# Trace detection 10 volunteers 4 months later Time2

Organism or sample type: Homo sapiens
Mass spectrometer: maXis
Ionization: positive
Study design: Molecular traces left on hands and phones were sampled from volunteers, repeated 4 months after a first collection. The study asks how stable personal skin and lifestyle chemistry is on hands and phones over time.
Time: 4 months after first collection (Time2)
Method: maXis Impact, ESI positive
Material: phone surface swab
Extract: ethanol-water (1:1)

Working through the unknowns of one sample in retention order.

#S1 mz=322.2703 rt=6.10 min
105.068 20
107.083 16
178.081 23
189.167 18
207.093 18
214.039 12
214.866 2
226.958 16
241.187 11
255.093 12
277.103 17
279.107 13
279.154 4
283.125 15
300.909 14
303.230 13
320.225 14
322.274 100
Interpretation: The ion is C18H37NNaO2+. Another ion of the same compound would help confirm this. Much of the strong signal is not assigned to this ion.

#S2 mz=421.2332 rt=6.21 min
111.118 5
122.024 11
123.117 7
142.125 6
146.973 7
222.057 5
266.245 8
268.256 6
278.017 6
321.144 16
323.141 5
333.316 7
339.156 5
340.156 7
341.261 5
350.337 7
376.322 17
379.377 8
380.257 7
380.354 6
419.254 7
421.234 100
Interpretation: The ion is C18H39NaO7P+. A better scan would help confirm this.

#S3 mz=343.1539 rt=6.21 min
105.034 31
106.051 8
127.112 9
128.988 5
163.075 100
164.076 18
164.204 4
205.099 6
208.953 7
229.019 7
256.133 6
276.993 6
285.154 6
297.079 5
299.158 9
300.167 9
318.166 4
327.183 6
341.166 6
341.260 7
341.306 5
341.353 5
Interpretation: [M+H]+ of C20H22O5; a weak lead is Di(propylene glycol) dibenzoate, CC(COCC(C)OC(=O)c1ccccc1)OC(=O)c1ccccc1 or something close to it. A better scan would help confirm this.
Possible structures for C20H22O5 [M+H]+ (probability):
  Di(propylene glycol) dibenzoate, CC(COCC(C)OC(=O)c1ccccc1)OC(=O)c1ccccc1 42%
  2-(2-benzoyloxypropoxy)propyl benzoate, CC(COC(=O)c1ccccc1)OCC(C)OC(=O)c1ccccc1 7%
  3-(3-benzoyloxypropoxy)propyl benzoate, O=C(OCCCOCCCOC(=O)c1ccccc1)c1ccccc1 6%
  something else 45%
Peaks:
  105.034: C7H5O+
  127.112: C8H15O+
  163.075: C10H11O2+
  205.099: C16H13+

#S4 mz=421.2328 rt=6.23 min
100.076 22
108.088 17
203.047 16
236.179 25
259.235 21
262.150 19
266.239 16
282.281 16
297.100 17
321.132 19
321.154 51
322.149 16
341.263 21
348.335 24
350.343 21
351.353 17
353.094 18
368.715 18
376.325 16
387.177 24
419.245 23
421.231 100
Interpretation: Best ion formula, uncertain: C18H39NaO7P+. A better scan would help confirm this. Much of the strong signal is not assigned to this ion.

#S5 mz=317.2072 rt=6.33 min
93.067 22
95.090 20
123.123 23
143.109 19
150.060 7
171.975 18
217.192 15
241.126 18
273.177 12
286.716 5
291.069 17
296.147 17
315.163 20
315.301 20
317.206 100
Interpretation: Best ion formula, uncertain: C18H30NaO3+. Another ion of the same compound would help confirm this.

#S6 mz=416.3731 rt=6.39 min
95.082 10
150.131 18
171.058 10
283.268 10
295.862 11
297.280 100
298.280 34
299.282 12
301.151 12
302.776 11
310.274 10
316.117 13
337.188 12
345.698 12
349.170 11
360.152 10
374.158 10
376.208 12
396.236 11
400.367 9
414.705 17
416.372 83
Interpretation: Best ion formula, uncertain: C24H50NO4+. A better scan would help confirm this.

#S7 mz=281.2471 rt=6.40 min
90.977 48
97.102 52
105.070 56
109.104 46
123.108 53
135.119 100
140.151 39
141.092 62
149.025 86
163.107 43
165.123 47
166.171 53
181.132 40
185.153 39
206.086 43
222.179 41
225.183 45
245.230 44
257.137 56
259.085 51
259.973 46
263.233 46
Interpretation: Best ion formula, uncertain: C18H33O2+. Much of the strong signal is not assigned to this ion.

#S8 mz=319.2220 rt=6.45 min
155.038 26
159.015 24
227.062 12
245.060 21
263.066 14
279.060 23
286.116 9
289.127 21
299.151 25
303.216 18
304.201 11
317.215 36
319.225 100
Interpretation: The ion is C18H32NaO3+. Another ion of the same compound would help confirm this. Much of the strong signal is not assigned to this ion.

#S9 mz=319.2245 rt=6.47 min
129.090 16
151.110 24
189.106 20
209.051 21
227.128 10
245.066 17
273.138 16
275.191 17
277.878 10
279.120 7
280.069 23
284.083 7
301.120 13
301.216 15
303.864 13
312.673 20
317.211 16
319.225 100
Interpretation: Best ion formula, uncertain: C18H32NaO3+. Another ion of the same compound would help confirm this.

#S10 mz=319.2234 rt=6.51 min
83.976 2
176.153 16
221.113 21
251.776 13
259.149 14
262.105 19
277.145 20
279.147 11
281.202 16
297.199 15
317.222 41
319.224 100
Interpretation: Best ion formula, uncertain: C18H32NaO3+. Another ion of the same compound would help confirm this.

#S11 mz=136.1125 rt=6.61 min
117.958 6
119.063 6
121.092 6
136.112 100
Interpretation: Best ion formula, uncertain: C9H14N+.

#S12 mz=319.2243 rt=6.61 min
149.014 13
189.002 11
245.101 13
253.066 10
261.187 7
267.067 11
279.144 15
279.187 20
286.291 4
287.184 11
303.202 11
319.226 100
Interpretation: Best ion formula, uncertain: C18H32NaO3+. Another ion of the same compound would help confirm this.

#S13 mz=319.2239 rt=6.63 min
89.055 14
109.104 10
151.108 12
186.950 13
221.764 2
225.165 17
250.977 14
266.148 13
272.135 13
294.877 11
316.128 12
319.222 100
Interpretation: The ion is C18H32NaO3+. Another ion of the same compound would help confirm this.

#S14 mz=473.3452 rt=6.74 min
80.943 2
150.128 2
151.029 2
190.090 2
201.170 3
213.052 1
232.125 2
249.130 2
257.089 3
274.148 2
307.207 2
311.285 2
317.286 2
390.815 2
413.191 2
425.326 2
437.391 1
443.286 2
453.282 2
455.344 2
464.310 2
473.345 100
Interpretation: Best ion formula, uncertain: C24H50NaO7+. Another ion of the same compound would help confirm this.

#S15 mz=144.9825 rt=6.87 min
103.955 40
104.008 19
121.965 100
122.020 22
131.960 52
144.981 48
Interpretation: Reads as iron adduct ion (FeC3H7NO2+). A better scan would help confirm this.
